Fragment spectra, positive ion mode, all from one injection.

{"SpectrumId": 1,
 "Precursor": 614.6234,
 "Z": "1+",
 "ions": [[264.269,100,"C18H34N+"],[368.389,2],[392.389,1],[614.624,16,"C42H80NO+ precursor"]]}
ID: Likely the lipid Cer 42:1;O2 (C42H83NO3, [M+H-2H2O]+). Confidence 0.88. tR 1517 s.

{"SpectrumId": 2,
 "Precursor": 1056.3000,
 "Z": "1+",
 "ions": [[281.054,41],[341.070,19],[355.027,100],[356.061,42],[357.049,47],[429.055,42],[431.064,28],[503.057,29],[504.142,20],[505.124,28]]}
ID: Reads as siloxane background ion. This scan alone may not settle the call. Confidence 0.93. tR 1498 s.

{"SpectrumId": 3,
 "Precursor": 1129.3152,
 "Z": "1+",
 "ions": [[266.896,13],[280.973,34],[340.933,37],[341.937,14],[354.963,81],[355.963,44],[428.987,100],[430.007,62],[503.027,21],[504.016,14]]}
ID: Reads as siloxane background ion. This scan alone may not settle the call. Confidence 0.93. tR 1522 s.

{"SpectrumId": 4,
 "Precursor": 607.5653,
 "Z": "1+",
 "ions": [[95.085,42,"C7H11+"],[97.101,20,"C7H13+"],[109.101,31,"C8H13+"],[111.117,11,"C8H15+"],[123.117,18,"C9H15+"],[137.133,9,"C10H17+"],[249.258,5,"C18H33+"],[267.268,16,"C18H35O+"],[495.265,4],[607.566,100,"C39H75O4+ precursor"]]}
ID: The ion is C39H75O4+. Class: Glycerolipids. Confidence 1.00. tR 1501 s.

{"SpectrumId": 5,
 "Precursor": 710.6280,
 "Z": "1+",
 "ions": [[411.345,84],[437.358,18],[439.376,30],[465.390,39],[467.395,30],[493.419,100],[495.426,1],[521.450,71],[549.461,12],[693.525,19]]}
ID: The ion is C43H84NO6+. This scan alone may not settle the call. Some main peaks are unassigned, so the spectrum may be mixed. tR 1511 s.

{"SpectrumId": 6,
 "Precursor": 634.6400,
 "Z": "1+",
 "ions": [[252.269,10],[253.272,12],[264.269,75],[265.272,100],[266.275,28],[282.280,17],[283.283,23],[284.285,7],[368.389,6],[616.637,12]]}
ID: Tentative composition C42H82NO2+. What was isolated is the M+2 isotope of that ion. tR 1516 s.

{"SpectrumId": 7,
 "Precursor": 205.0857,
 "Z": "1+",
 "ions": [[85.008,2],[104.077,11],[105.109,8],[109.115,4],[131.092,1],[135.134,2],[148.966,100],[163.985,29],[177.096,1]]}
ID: Tentative composition C12H13O3+. This scan alone may not settle the call. Some main peaks are unassigned, so the spectrum may be mixed. tR 1514 s.

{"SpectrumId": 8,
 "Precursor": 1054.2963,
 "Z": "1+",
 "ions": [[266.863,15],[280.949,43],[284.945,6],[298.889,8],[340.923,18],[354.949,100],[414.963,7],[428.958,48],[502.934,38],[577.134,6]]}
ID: Reads as siloxane background ion. This scan alone may not settle the call. Confidence 0.93. tR 1498 s.

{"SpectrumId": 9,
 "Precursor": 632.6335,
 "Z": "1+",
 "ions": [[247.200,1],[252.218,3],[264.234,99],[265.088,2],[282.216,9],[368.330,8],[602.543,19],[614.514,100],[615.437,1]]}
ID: Tentative composition C42H82NO2+. This scan alone may not settle the call. Some main peaks are unassigned, so the spectrum may be mixed. tR 1513 s.

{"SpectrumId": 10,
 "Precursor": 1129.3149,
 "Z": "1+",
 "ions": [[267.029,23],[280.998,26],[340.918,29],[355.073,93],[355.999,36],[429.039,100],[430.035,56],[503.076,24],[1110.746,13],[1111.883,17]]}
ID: Reads as siloxane background ion. This scan alone may not settle the call. Confidence 0.93. tR 1531 s.

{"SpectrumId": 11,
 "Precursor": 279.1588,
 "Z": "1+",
 "ions": [[109.101,1],[149.023,100,"C8H5O3+"],[228.248,1],[271.909,1],[279.156,2,"C16H23O4+ precursor"]]}
ID: Likely formula C16H22O4 ([M+H]+, ion C16H23O4+). Class: Benzene and substituted derivatives. Confidence 0.85. tR 1525 s.
Candidates for C16H22O4 [M+H]+, with the chance of each: Dibutyl phthalate, CCCCOC(=O)c1ccccc1C(=O)OCCCC 0.30 | Diisobutyl phthalate, CC(C)COC(=O)c1ccccc1C(=O)OCC(C)C 0.07 | Octyl hydrogen phthalate, CCCCCCCCOC(=O)c1ccccc1C(=O)O 0.06 | not listed 0.57

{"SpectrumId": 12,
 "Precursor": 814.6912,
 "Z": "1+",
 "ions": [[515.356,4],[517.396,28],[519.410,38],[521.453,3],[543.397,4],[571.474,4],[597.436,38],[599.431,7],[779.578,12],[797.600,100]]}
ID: Tentative composition C51H92NO6+. Some main peaks are unassigned, so the spectrum may be mixed. tR 1537 s.

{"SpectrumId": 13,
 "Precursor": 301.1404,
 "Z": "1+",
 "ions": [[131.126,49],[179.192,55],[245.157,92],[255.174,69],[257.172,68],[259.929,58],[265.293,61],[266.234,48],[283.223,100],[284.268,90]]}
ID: The ion is C16H22NaO4+. This ion alone may not settle the call. tR 1506 s.

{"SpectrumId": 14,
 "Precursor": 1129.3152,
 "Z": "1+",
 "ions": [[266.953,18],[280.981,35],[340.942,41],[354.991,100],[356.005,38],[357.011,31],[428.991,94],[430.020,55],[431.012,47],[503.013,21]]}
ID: Reads as siloxane background ion. This scan alone may not settle the call. Confidence 0.93. tR 1522 s.

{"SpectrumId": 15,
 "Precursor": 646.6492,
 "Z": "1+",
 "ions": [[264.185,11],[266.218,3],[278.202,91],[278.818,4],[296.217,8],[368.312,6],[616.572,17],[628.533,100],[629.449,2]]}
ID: The ion is C43H84NO2+. This scan alone may not settle the call. Some main peaks are unassigned, so the spectrum may be mixed. tR 1528 s.

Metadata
Species: Homo sapiens
Mass spectrometer: LTQ Velos ETD
Clinical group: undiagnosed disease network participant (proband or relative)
Material: blood plasma
Method: LC-MS/MS lipidomics, positive mode
Dataset: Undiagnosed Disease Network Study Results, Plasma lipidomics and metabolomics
